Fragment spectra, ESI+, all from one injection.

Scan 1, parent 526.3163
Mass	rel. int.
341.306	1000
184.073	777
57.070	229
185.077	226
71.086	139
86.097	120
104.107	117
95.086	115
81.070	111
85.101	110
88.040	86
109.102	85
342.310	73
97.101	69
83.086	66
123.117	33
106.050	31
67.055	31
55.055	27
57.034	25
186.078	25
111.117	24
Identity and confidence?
A weak lead: LPS 18:0, C24H48NO9P, [M+H]+. Eluted at 399 s.
Fragment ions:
m/z 341.306 C21H41O3+
m/z 184.073 C5H15NO4P+
m/z 109.102 C8H13+
m/z 104.107 C5H14NO+
m/z 97.101 C7H13+
m/z 95.086 C7H11+
m/z 88.040 C3H6NO2+
m/z 86.097 C5H12N+
m/z 85.101 C6H13+
m/z 83.086 C6H11+
m/z 81.070 C6H9+
m/z 71.086 C5H11+
m/z 57.070 C4H9+

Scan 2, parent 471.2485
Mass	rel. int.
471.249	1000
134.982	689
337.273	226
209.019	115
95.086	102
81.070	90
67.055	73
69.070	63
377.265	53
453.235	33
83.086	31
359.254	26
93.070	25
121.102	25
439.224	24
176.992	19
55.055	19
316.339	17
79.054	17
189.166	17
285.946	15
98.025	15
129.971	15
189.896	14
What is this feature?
[M+Na]+ of C22H41O7P; a weak lead is CCCCCC=CCC=CCCCCCCCC(=O)OCC(O)COP(=O)(O)OC or something close to it. Eluted at 401 s.
Fragment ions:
m/z 471.249 C22H41NaO7P+ (precursor)
m/z 337.273 C21H37O3+
m/z 209.019 C4H11NaO6P+
m/z 134.982 CH5NaO4P+
m/z 95.086 C7H11+
m/z 83.086 C6H11+
m/z 81.070 C6H9+
m/z 69.070 C5H9+
m/z 67.055 C5H7+
Chance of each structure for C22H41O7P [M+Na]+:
0.55 CCCCCC=CCC=CCCCCCCCC(=O)OCC(O)COP(=O)(O)OC
0.06 CCCCCC=CCC=CCCCCCCCC(=O)OC(CO)COP(=O)(O)OC (in silico)
0.39 other

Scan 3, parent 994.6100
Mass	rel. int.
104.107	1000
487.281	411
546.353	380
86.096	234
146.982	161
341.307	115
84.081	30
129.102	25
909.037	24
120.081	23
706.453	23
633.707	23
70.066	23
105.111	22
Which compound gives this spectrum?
Low-mass fragments fit 104.107 C5H14NO+, 86.096 C5H12N+. Possible markers: 104.107 (choline), 86.096 (leucine or isoleucine immonium). Formula: undetermined. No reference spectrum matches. Eluted at 407 s.

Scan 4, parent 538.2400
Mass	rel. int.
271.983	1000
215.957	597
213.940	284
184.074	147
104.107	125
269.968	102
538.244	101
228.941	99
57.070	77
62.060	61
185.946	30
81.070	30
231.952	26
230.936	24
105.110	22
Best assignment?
Low-mass fragments fit 104.107 C5H14NO+, 62.060 C2H8NO+, 57.070 C4H9+. Formula: undetermined. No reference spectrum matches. Eluted at 405 s.

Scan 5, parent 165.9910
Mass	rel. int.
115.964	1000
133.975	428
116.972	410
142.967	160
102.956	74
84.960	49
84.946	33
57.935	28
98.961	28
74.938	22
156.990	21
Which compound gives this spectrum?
Likely inorganic or metal-containing ion. Eluted at 394 s.

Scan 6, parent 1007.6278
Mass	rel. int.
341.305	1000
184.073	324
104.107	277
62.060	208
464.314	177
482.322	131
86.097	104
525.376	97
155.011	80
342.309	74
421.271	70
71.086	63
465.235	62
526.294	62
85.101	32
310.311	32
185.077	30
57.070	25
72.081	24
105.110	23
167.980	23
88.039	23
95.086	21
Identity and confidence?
Low-mass fragments fit 104.107 C5H14NO+, 86.097 C5H12N+, 71.086 C5H11+, 62.060 C2H8NO+. Possible markers: 104.107 (choline). Formula: undetermined. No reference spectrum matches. Eluted at 408 s.

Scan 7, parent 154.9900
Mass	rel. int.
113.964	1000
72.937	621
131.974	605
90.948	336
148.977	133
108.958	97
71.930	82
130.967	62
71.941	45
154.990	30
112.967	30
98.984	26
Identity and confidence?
Likely inorganic or metal-containing ion. Eluted at 398 s.

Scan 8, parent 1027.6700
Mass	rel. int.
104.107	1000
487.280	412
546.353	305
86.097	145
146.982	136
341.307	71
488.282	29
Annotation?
Low-mass fragments fit 104.107 C5H14NO+, 86.097 C5H12N+. Possible markers: 104.107 (choline). Formula: undetermined. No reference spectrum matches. Eluted at 409 s.

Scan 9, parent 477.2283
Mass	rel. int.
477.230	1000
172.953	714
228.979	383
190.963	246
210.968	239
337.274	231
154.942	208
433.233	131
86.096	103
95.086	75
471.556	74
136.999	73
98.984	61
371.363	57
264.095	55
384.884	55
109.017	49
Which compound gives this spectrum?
Low-mass fragments fit 95.086 C7H11+, 86.096 C5H12N+. Formula: undetermined. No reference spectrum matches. Eluted at 401 s.

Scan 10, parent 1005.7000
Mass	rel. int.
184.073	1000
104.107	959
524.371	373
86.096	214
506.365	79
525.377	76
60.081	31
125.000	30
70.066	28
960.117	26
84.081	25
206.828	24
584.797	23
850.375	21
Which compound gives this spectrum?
Low-mass fragments fit 104.107 C5H14NO+, 86.096 C5H12N+. Possible markers: 104.107 (choline). Formula: undetermined. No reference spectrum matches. Eluted at 410 s.

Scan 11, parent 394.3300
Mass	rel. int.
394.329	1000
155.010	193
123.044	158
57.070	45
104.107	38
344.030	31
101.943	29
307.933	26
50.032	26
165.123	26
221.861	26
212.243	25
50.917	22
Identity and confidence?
Low-mass fragments fit 165.123 C6H17N2O3+, 104.107 C5H14NO+, 57.070 C4H9+. Possible markers: 104.107 (choline). Formula: undetermined. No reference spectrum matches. Eluted at 395 s.

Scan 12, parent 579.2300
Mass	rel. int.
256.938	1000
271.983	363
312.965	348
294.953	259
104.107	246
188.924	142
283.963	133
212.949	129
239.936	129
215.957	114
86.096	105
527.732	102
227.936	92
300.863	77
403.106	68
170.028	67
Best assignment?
Low-mass fragments fit 104.107 C5H14NO+, 86.096 C5H12N+. Possible markers: 104.107 (choline). Formula: undetermined. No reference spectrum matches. Eluted at 412 s.

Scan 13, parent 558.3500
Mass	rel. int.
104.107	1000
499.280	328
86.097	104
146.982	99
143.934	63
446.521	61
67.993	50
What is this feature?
A weak lead: LPC 19:1, C27H54NO7P, [M+Na]+. Eluted at 400 s.
Fragment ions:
m/z 499.280 C24H45NaO7P+ (C3H9N lost)
m/z 146.982 C2H5NaO4P+
m/z 104.107 C5H14NO+
m/z 86.097 C5H12N+

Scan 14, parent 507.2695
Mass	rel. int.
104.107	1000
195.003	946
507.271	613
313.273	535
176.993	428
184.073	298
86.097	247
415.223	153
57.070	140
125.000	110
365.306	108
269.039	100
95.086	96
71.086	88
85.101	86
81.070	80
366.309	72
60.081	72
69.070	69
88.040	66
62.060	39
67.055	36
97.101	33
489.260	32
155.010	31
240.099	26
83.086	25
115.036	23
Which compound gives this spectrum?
Low-mass fragments fit 104.107 C5H14NO+, 95.086 C7H11+, 88.040 C3H6NO2+, 86.097 C5H12N+, 85.101 C6H13+, 81.070 C6H9+, 71.086 C5H11+, 69.070 C5H9+, 60.081 C3H10N+, 57.070 C4H9+. Possible markers: 104.107 (choline). Formula: undetermined. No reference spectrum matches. Eluted at 393 s.

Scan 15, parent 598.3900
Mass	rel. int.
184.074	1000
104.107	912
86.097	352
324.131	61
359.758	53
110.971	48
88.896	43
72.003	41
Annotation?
Ranked ion formulas (unconfirmed): C29H61NO7PS+ 0.74. If right, neutral C29H60NO7PS, [M+H]+. Under C29H61NO7PS+: fragment formulas: 184.074 C5H15NO4P+, 104.107 C5H14NO+, 86.097 C5H12N+. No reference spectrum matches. Eluted at 402 s.

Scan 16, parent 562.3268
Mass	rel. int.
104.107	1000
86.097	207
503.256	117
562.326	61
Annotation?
A weak lead: LPC 18:0, C26H54NO7P, [M+K]+. Eluted at 410 s.
Fragment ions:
m/z 562.326 C26H54KNO7P+ (precursor)
m/z 104.107 C5H14NO+
m/z 86.097 C5H12N+

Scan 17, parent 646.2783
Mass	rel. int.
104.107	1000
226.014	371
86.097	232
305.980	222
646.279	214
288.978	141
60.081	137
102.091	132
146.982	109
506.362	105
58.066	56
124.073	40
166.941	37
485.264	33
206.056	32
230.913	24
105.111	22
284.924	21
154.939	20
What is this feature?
Low-mass fragments fit 104.107 C5H14NO+, 102.091 C5H12NO+, 86.097 C5H12N+, 60.081 C3H10N+, 58.066 C3H8N+. Possible markers: 104.107 (choline), 86.097 (leucine or isoleucine immonium). Formula: undetermined. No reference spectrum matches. Eluted at 410 s.

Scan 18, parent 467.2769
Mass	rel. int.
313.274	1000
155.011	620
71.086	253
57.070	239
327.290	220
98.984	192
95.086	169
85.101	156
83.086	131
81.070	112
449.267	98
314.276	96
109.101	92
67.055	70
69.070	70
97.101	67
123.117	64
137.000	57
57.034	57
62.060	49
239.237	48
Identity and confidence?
Tentative composition C22H44O8P+. Eluted at 393 s.
Fragment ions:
m/z 449.267 C22H42O7P+ (H2O lost)
m/z 327.290 C20H39O3+
m/z 313.274 C19H37O3+
m/z 239.237 C16H31O+
m/z 155.011 C3H8O5P+
m/z 137.000 C3H6O4P+
m/z 123.117 C9H15+
m/z 109.101 C8H13+
m/z 98.984 H4O4P+
m/z 97.101 C7H13+
m/z 95.086 C7H11+
m/z 85.101 C6H13+
m/z 83.086 C6H11+
m/z 81.070 C6H9+
m/z 71.086 C5H11+
m/z 69.070 C5H9+
m/z 67.055 C5H7+
m/z 57.070 C4H9+
m/z 57.034 C3H5O+

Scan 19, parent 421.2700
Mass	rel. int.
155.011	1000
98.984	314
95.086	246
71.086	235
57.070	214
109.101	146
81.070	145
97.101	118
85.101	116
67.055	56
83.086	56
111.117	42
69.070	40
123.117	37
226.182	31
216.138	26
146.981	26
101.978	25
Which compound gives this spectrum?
Tentative composition C21H42O6P+. Eluted at 404 s.
Fragment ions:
m/z 155.011 C3H8O5P+
m/z 111.117 C8H15+
m/z 109.101 C8H13+
m/z 98.984 H4O4P+
m/z 97.101 C7H13+
m/z 95.086 C7H11+
m/z 85.101 C6H13+
m/z 83.086 C6H11+
m/z 81.070 C6H9+
m/z 71.086 C5H11+
m/z 69.070 C5H9+
m/z 67.055 C5H7+
m/z 57.070 C4H9+
Chance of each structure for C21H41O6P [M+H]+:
0.41 CPA(18:0/0:0), CCCCCCCCCCCCCCCCCC(=O)OCC1COP(=O)(O)O1
0.59 other

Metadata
Species: Mus musculus
Instrument: Q Exactive
Extract: methanol-water (1:1)
Method: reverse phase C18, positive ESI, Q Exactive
Material: ileum
Project: ABX 3D Mouse Plates 1-16
